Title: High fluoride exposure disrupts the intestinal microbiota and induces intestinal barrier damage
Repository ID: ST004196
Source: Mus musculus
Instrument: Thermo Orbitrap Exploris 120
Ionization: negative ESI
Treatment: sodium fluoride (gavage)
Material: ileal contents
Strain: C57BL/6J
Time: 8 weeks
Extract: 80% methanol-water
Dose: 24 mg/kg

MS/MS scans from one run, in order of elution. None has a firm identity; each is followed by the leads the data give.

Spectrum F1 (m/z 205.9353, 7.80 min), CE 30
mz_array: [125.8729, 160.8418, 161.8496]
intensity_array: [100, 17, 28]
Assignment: Reads as inorganic or metal-containing ion. Confidence 0.80. The spectrum may be mixed.

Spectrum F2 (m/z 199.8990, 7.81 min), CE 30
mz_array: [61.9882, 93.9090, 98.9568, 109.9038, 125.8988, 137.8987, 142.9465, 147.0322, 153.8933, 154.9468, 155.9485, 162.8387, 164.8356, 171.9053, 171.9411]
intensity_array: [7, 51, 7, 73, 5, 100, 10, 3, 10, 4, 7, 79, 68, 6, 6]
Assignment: Reads as inorganic or metal-containing ion. Confidence 0.80. The spectrum may be mixed.

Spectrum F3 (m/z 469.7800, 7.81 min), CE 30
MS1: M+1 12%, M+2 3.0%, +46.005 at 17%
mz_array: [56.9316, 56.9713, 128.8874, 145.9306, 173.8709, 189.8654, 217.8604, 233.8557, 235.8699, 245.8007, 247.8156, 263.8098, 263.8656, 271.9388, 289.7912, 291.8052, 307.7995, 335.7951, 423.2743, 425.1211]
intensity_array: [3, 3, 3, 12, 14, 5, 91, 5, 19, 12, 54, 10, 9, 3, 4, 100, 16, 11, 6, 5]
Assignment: Reads as inorganic or metal-containing ion. Confidence 0.80.
